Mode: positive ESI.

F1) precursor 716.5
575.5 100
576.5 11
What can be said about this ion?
Tentative composition C39H75NO8P+. A better scan would help confirm this. (p = 0.85). Observed at 5920 s. CE 35.

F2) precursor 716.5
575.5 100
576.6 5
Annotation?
Tentative composition C39H75NO8P+. A better scan would help confirm this. (p = 0.85). Observed at 5921 s. CE 35.

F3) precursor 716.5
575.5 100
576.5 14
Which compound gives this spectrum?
Ion C39H75NO8P+, likely [M+H]+ of C39H74NO8P; structure open. (p = 0.76). Observed at 5923 s. CE 35.

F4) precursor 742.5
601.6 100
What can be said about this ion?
Tentatively the lipid PE 36:3 (C41H76NO8P, [M+H]+). A better scan would help confirm this. (p = 0.67). Observed at 5961 s. CE 35.

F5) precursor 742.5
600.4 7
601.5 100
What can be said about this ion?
Tentative composition C41H77NO8P+. (p = 0.65). Observed at 5963 s. CE 35.

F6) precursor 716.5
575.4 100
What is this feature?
Tentative composition C39H75NO8P+. A better scan would help confirm this. Observed at 5963 s. CE 35.

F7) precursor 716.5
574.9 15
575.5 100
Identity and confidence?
Tentative composition C39H75NO8P+. A better scan would help confirm this. Observed at 5964 s. CE 35.

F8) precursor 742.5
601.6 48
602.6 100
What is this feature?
Tentative composition C41H77NO8P+. A better scan would help confirm this. Observed at 5966 s. CE 35.

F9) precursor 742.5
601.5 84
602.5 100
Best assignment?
Tentatively the lipid PE 36:3 (C41H76NO8P, [M+H]+). (p = 0.69). Observed at 5968 s. CE 35.

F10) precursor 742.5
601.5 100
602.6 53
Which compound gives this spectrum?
Tentative composition C41H77NO8P+. A better scan would help confirm this. (p = 0.71). Observed at 5970 s. CE 35.

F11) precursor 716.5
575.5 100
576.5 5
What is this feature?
Tentative composition C39H75NO8P+. A better scan would help confirm this. (p = 0.86). Observed at 5970 s. CE 35.

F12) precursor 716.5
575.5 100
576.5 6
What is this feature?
Tentative composition C39H75NO8P+. Likely class: Glycerophospholipids. (p = 0.88). Observed at 5971 s. CE 35.

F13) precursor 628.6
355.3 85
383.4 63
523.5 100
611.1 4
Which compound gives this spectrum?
Tentative composition C37H74NO6+. A better scan would help confirm this. Observed at 5972 s. CE 35.

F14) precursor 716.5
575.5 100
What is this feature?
Tentative composition C39H75NO8P+. A better scan would help confirm this. Observed at 5989 s. CE 35.

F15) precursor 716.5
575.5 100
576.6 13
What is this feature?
Tentative composition C39H75NO8P+. A better scan would help confirm this. (p = 0.86). Observed at 5993 s. CE 35.

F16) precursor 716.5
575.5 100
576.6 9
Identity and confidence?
Tentative composition C39H75NO8P+. Observed at 5994 s. CE 35.

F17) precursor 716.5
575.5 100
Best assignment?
Tentative composition C39H75NO8P+. A better scan would help confirm this. (p = 0.83). Observed at 6011 s. CE 35.

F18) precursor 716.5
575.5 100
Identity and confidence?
Tentative composition C39H75NO8P+. A better scan would help confirm this. (p = 0.83). Observed at 6012 s. CE 35.

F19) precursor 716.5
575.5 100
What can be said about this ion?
Tentative composition C39H75NO8P+. A better scan would help confirm this. Observed at 6014 s. CE 35.

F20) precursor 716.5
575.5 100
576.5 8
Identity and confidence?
Tentative composition C39H75NO8P+. (p = 0.53). Observed at 6019 s. CE 35.

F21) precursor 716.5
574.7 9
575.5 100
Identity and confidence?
Tentative composition C39H75NO8P+. A better scan would help confirm this. (p = 0.88). Observed at 6059 s. CE 35.

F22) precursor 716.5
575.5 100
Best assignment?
Tentative composition C39H75NO8P+. A better scan would help confirm this. Observed at 6061 s. CE 35.

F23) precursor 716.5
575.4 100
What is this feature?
Ion C39H75NO8P+, likely [M+H]+ of C39H74NO8P; structure open. A better scan would help confirm this. (p = 0.75). Observed at 6062 s. CE 35.

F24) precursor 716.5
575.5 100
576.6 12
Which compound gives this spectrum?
Tentative composition C39H75NO8P+. A better scan would help confirm this. (p = 0.88). Observed at 6066 s. CE 35.

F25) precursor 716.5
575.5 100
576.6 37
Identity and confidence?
Tentative composition C39H75NO8P+. Observed at 6067 s. CE 35.

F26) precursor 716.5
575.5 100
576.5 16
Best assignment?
Composition C39H75NO8P+; not identified further. Observed at 6069 s. CE 35.

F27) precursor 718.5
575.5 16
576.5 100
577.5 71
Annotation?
Tentative composition C39H75NO8P+. What was isolated is the M+2 isotope of that ion. Observed at 6072 s. CE 35.

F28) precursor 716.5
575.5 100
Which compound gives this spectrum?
Tentative composition C39H75NO8P+. A better scan would help confirm this. Observed at 6084 s. CE 35.

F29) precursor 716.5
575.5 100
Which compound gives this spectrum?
Tentative composition C39H75NO8P+. A better scan would help confirm this. Observed at 6086 s. CE 35.

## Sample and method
Listed for the study as a whole: food metagenome, blank sample
Acquired on: LTQ-FT (Thermo Fisher Scientific)
Sample: organism: food metagenome; food: Cheeses (processed)
Project: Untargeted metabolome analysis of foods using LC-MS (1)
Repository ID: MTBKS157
